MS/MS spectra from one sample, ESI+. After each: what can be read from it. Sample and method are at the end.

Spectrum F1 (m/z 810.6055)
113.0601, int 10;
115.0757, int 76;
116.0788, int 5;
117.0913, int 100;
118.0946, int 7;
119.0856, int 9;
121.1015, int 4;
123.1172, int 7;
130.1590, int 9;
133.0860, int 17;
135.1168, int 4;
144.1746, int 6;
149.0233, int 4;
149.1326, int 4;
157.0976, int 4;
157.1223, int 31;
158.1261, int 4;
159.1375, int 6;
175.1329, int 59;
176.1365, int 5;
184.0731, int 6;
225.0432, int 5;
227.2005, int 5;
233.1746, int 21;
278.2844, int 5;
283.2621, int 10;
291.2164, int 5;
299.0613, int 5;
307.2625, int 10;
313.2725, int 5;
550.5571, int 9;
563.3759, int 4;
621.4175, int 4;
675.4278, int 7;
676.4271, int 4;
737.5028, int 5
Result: Low-mass fragments fit 130.1590 C8H20N+, 123.1172 C9H15+, 119.0856 C9H11+, 117.0913 C6H13O2+, 115.0757 C6H11O2+, 113.0601 C6H9O2+. Observed at 52.2 min.

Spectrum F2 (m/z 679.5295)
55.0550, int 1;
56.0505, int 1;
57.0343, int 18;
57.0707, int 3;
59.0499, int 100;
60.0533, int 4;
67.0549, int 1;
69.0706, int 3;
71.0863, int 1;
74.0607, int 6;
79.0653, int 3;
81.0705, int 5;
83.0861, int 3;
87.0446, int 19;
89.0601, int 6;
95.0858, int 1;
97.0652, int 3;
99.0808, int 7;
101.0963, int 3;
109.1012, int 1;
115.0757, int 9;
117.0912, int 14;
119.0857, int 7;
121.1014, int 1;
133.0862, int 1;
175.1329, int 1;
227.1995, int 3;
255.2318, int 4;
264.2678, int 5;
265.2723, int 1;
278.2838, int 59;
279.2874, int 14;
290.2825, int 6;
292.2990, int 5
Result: Low-mass fragments fit 119.0857 C9H11+, 115.0757 C6H11O2+, 99.0808 C6H11O+, 89.0601 C4H9O2+, 87.0446 C4H7O2+, 81.0705 C6H9+, 74.0607 C3H8NO+, 59.0499 C3H7O+, 57.0343 C3H5O+. Observed at 52.2 min.

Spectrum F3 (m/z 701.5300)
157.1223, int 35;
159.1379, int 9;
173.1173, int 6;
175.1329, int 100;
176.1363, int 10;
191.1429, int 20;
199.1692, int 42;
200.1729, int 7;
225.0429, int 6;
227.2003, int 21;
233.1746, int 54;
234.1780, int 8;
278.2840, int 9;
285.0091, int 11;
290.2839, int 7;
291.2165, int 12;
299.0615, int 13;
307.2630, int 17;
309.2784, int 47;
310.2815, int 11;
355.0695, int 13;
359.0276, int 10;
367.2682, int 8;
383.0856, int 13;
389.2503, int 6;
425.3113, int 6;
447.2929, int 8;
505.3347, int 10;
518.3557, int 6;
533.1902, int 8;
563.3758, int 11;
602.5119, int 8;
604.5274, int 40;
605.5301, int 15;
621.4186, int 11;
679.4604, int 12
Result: Likely siloxane background ion. This scan alone may not settle the call. Confidence 0.93. Observed at 52.3 min.

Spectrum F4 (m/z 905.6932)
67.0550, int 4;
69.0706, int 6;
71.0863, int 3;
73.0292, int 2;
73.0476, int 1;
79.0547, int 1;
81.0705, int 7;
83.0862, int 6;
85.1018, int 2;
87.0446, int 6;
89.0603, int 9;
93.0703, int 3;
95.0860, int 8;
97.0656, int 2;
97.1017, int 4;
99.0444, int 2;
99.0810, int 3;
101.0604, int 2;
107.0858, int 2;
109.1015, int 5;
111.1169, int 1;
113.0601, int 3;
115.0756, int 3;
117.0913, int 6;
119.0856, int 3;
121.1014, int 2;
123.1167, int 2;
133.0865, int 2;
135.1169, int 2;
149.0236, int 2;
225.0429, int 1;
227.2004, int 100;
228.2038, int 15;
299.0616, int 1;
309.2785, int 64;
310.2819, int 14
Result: Low-mass fragments fit 117.0913 C6H13O2+, 95.0860 C7H11+, 89.0603 C4H9O2+, 87.0446 C4H7O2+, 83.0862 C6H11+, 81.0705 C6H9+, 69.0706 C5H9+. Observed at 52.3 min.

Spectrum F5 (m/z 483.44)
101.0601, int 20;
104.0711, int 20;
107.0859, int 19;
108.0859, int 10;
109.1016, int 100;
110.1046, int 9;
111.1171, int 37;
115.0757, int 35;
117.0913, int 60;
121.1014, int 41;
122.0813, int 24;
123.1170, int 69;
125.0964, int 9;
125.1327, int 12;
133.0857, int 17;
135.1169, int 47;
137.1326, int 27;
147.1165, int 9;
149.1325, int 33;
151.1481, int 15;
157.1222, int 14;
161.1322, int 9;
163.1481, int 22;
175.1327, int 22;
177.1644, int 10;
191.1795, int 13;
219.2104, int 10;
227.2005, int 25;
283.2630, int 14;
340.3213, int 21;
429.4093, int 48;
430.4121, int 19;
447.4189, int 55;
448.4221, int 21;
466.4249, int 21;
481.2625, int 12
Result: Low-mass fragments fit 151.1481 C11H19+, 149.1325 C11H17+, 137.1326 C10H17+, 135.1169 C10H15+, 125.1327 C9H17+, 125.0964 C8H13O+, 123.1170 C9H15+, 122.0813 C4H12NO3+, 121.1014 C9H13+, 117.0913 C6H13O2+, 115.0757 C6H11O2+, 111.1171 C8H15+, 109.1016 C8H13+, 107.0859 C8H11+, 104.0711 C4H10NO2+, 101.0601 C5H9O2+. Observed at 52.4 min.

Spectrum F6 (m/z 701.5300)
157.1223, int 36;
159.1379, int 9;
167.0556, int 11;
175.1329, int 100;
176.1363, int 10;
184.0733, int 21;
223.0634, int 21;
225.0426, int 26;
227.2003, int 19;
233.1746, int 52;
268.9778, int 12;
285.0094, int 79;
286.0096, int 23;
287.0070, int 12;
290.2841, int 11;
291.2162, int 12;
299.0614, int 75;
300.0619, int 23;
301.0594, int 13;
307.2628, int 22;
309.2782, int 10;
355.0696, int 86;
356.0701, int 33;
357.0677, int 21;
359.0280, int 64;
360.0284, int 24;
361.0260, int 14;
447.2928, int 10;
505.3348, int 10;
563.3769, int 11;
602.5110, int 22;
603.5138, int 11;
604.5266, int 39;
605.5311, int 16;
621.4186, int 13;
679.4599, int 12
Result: Likely siloxane background ion. Confidence 0.95. Observed at 52.4 min.

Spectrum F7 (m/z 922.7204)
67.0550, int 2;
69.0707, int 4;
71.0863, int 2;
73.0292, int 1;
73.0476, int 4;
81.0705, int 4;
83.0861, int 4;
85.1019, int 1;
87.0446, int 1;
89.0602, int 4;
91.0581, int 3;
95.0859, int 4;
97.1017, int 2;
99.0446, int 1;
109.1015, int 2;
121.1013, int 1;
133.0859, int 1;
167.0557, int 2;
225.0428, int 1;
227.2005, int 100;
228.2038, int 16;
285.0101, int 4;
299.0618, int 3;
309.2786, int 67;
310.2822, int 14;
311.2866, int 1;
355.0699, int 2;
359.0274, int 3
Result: Likely siloxane background ion. This scan alone may not settle the call. Confidence 0.93. Observed at 52.5 min.

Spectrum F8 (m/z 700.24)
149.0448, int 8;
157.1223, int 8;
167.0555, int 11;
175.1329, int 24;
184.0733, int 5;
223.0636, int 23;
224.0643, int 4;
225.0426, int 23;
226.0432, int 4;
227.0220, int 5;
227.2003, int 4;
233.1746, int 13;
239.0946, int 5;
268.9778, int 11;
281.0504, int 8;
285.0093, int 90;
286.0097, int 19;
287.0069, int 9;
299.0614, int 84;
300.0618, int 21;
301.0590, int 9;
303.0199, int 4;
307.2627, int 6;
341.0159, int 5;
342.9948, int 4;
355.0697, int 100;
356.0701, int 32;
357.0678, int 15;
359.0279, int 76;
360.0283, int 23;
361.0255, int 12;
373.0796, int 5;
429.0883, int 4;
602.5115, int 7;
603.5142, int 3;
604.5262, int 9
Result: Likely siloxane background ion. Confidence 0.95. Observed at 52.5 min.

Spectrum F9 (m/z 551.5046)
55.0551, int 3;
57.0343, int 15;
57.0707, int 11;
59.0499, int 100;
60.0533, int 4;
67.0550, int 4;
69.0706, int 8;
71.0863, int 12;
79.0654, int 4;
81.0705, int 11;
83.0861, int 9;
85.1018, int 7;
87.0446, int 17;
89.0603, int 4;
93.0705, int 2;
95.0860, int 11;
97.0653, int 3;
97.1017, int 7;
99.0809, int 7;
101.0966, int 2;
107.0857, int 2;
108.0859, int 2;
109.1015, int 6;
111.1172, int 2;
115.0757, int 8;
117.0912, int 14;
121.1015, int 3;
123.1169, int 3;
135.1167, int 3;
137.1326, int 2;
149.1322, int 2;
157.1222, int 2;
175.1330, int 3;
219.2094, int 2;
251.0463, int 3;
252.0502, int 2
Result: Low-mass fragments fit 117.0912 C6H13O2+, 115.0757 C6H11O2+, 109.1015 C8H13+, 99.0809 C6H11O+, 97.1017 C7H13+, 95.0860 C7H11+, 87.0446 C4H7O2+, 85.1018 C6H13+, 83.0861 C6H11+, 81.0705 C6H9+, 71.0863 C5H11+, 69.0706 C5H9+, 59.0499 C3H7O+, 57.0707 C4H9+, 57.0343 C3H5O+. Observed at 52.5 min.

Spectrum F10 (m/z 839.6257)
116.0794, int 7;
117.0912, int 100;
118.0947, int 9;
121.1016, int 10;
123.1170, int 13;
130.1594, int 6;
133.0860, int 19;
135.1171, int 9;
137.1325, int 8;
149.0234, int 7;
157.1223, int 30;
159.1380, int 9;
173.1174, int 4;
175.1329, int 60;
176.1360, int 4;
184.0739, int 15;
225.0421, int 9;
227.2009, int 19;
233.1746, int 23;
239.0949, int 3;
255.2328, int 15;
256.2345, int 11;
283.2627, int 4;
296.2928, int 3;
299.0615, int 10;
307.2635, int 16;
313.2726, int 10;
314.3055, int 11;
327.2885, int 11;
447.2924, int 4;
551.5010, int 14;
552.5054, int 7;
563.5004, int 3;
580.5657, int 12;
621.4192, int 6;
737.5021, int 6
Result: Low-mass fragments fit 137.1325 C10H17+, 135.1171 C10H15+, 130.1594 C8H20N+, 123.1170 C9H15+, 121.1016 C9H13+, 117.0912 C6H13O2+. Observed at 52.6 min.

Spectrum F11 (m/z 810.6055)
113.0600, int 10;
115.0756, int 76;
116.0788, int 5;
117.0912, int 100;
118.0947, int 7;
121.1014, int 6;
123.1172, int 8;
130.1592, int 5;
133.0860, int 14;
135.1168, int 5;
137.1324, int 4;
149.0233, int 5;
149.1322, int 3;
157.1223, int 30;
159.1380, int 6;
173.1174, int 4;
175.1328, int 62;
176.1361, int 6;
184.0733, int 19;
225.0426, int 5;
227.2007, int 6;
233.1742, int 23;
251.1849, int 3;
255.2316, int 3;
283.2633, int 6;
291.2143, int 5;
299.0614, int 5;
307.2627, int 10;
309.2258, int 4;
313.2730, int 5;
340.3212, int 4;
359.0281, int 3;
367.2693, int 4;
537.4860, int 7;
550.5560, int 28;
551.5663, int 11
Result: Low-mass fragments fit 135.1168 C10H15+, 130.1592 C8H20N+, 123.1172 C9H15+, 121.1014 C9H13+, 117.0912 C6H13O2+, 115.0756 C6H11O2+, 113.0600 C6H9O2+. Observed at 52.6 min.

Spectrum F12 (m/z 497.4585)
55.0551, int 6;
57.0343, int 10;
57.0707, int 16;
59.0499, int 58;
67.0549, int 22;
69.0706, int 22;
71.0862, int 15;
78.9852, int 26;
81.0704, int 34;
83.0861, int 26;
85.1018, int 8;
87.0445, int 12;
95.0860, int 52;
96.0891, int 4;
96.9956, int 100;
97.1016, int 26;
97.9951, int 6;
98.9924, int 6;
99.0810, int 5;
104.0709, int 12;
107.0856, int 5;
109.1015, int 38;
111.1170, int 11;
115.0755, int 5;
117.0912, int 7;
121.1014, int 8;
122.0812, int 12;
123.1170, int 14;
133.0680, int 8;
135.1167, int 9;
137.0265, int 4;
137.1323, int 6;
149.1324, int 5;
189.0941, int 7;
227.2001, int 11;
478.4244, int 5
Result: Low-mass fragments fit 135.1167 C10H15+, 123.1170 C9H15+, 122.0812 C4H12NO3+, 121.1014 C9H13+, 111.1170 C8H15+, 109.1015 C8H13+, 107.0856 C8H11+, 104.0709 C4H10NO2+, 97.1016 C7H13+, 95.0860 C7H11+, 87.0445 C4H7O2+, 85.1018 C6H13+, 83.0861 C6H11+, 81.0704 C6H9+, 71.0862 C5H11+, 69.0706 C5H9+, 67.0549 C5H7+, 59.0499 C3H7O+, 57.0707 C4H9+, 57.0343 C3H5O+, 55.0551 C4H7+. Observed at 52.6 min.

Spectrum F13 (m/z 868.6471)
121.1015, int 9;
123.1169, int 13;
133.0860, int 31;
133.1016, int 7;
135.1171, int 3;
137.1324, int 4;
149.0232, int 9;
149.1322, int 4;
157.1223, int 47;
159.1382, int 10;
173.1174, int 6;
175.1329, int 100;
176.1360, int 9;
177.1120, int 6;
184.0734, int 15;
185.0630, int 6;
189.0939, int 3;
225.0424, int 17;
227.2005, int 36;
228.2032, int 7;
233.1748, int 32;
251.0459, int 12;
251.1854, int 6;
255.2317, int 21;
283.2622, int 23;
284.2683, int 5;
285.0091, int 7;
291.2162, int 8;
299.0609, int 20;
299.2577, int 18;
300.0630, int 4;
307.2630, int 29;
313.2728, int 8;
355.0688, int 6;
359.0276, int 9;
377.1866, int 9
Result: Low-mass fragments fit 123.1169 C9H15+, 121.1015 C9H13+. Observed at 52.6 min.

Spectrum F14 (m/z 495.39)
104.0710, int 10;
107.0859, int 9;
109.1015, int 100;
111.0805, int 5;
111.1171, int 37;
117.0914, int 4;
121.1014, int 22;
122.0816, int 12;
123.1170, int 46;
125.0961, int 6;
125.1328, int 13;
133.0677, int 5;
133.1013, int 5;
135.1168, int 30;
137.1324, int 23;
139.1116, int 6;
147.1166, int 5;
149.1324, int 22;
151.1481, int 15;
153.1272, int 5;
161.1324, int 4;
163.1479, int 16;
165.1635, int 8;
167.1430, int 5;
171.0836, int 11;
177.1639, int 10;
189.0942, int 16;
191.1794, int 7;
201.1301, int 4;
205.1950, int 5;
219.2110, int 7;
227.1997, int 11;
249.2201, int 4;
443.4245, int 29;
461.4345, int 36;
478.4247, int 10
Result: Low-mass fragments fit 137.1324 C10H17+, 135.1168 C10H15+, 125.1328 C9H17+, 123.1170 C9H15+, 122.0816 C4H12NO3+, 121.1014 C9H13+, 111.1171 C8H15+, 109.1015 C8H13+, 107.0859 C8H11+, 104.0710 C4H10NO2+. Observed at 52.7 min.

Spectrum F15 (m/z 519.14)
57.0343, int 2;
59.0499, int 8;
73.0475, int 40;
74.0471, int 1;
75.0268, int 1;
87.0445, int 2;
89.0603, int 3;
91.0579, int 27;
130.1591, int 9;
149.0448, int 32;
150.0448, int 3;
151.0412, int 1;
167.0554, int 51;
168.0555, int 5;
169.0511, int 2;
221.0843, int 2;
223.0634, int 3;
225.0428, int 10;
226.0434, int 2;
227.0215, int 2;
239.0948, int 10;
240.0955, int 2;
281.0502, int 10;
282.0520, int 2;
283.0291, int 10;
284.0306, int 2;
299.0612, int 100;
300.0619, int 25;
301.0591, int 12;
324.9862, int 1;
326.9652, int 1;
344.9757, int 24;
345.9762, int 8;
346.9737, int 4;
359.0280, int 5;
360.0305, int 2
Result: Low-mass fragments fit 130.1591 C8H20N+, 59.0499 C3H7O+. Observed at 52.7 min.

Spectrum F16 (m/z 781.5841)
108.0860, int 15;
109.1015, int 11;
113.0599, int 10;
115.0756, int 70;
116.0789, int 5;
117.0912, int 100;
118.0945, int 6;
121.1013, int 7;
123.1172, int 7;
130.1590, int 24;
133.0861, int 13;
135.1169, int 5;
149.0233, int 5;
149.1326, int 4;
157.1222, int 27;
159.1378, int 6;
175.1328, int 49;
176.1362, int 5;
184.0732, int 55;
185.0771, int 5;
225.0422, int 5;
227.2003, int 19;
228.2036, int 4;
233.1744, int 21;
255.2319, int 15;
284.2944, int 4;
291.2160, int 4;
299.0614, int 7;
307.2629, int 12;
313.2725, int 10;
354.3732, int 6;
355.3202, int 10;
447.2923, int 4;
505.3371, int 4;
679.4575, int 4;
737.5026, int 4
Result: Low-mass fragments fit 130.1590 C8H20N+, 123.1172 C9H15+, 121.1013 C9H13+, 115.0756 C6H11O2+, 109.1015 C8H13+. Observed at 52.7 min.

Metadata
Organism: Theonella swinhoei
MS platform: Q Exactive
Preparation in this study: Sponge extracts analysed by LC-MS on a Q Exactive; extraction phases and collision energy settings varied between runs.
Project: Theonella swinhoei (white chemotype)
Accession: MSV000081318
